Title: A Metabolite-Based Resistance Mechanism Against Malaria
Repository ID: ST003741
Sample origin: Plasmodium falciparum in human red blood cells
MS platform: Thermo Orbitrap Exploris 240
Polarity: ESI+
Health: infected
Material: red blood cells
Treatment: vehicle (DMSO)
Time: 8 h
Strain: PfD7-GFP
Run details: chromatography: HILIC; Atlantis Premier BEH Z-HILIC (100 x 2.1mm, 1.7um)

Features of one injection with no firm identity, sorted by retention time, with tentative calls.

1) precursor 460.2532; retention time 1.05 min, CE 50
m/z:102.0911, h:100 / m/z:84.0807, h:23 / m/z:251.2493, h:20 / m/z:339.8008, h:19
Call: Tentative composition C22H38NO9+.
Structure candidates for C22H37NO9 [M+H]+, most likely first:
  CCCCCCCC(=O)C(C)C(=O)N1CCCC1COC1OC(C(=O)O)C(O)C(O)C1O (in silico) (0.10)
  something else (0.90)

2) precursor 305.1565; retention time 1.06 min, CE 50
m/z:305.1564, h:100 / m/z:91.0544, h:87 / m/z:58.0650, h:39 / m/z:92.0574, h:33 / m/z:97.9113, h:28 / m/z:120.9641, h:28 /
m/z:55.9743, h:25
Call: Composition C12H26NaO7+; not identified further. Another ion of the same compound would help confirm this.

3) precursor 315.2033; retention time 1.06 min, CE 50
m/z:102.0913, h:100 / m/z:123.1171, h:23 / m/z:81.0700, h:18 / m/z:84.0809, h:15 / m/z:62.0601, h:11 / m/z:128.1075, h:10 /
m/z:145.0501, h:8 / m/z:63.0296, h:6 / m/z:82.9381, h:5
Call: Likely multiply charged ion. Another ion of the same compound would help confirm this.

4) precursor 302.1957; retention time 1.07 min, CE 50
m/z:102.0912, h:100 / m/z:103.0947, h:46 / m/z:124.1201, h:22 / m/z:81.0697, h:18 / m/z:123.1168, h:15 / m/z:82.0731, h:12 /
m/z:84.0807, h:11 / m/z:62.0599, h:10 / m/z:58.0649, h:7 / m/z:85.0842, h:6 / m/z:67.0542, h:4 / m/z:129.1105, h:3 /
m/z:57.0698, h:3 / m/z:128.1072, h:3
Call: Fragments: 123.1168 C9H15+, 102.0912 C5H12NO+, 81.0697 C6H9+. [M+H]+ of C15H27NO5; best candidate, uncertain: CC1(C)CC(OC(=O)CCC(=O)O)CC(C)(C)N1CCO.
Structure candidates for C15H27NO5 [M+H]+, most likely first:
  CC1(C)CC(OC(=O)CCC(=O)O)CC(C)(C)N1CCO (0.62)
  CC1(C)CC(O)CC(C)(C)N1CCOC(=O)CCC(=O)O (0.05)
  CCON1C(C)(C)CC(OC(=O)CCC(=O)O)CC1(C)C (0.04)
  CC(O)N1C(C)(C)CC(OC(=O)CCC(=O)O)CC1(C)C (0.03)
  something else (0.26)

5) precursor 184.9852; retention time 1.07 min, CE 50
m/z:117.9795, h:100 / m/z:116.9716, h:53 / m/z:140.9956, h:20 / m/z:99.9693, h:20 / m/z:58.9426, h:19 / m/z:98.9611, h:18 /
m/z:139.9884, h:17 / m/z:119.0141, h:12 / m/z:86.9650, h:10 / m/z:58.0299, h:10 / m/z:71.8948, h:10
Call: Likely inorganic or metal-containing ion.

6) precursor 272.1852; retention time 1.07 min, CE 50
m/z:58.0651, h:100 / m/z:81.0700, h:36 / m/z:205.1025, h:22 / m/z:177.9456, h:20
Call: Tentative composition C14H26NO4+.
Structure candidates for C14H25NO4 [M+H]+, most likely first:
  COC(C)CNC(=O)C1CCC(C)(C(=O)O)C1(C)C (0.15)
  something else (0.85)

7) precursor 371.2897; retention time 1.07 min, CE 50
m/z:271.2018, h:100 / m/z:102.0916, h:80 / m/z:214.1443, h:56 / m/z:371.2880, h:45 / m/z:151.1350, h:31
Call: Tentative composition C20H39N2O4+.

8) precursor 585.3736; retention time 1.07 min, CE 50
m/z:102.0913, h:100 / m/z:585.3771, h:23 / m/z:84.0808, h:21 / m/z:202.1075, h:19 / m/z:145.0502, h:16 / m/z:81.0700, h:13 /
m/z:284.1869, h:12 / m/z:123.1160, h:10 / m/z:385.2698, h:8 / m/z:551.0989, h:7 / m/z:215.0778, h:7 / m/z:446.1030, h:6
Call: Tentative composition C30H53N2O9+.
Structure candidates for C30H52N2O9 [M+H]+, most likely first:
  CC1(C)CC(OC(=O)CCC(=O)OC2CC(C)(C)N(CCOC(=O)CCC(=O)O)C(C)(C)C2)CC(C)(C)N1CCO (in silico) (0.10)
  something else (0.90)

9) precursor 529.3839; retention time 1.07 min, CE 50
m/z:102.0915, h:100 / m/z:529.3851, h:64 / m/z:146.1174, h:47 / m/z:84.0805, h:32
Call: Main product ions: 146.1174 C7H16NO2+, 102.0915 C5H12NO+, 84.0805 C5H10N+. Tentative composition C28H53N2O7+.

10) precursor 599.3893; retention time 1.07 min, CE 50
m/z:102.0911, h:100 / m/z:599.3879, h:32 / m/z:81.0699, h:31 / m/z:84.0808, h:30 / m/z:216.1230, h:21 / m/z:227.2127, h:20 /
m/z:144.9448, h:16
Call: Low-mass fragments fit 102.0911 C5H12NO+, 84.0808 C5H10N+, 81.0699 C6H9+. Commonly read as 84.0808 (lysine or pipecolate immonium), though other structures fit. Formula candidates: C31H55N2O9+ (75% of fragment height).

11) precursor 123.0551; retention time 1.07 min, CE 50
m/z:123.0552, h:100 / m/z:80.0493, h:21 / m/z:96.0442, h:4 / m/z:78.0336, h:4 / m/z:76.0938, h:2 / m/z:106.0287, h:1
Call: Losses from the precursor: HCN to 96.0442, HNCO to 80.0493, CH3NO to 78.0336. Likely Nicotinamide, NC(=O)c1cccnc1 or a close isomer (C6H6N2O, [M+H]+). Class: Pyridines and derivatives.
Structure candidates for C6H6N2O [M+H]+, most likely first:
  Nicotinamide, NC(=O)c1cccnc1 (0.45)
  something else (0.55)

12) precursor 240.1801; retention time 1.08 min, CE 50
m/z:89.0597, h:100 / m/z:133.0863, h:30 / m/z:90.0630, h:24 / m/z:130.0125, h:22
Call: Tentative composition C10H26NO5+.

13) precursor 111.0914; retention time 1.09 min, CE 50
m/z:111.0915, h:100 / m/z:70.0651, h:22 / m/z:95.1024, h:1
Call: Composition C6H11N2+; not identified further. A better scan would help confirm this.

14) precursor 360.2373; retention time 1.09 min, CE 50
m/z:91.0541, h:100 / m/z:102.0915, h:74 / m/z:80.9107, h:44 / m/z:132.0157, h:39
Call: Fragment formulas: 102.0915 C5H12NO+, 91.0541 C7H7+. Tentative composition C18H34NO6+.

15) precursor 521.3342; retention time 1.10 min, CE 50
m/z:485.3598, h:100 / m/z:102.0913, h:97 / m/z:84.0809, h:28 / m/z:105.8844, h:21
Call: Tentative composition C22H50NO12+. What was isolated is the M+1 isotope of that ion.
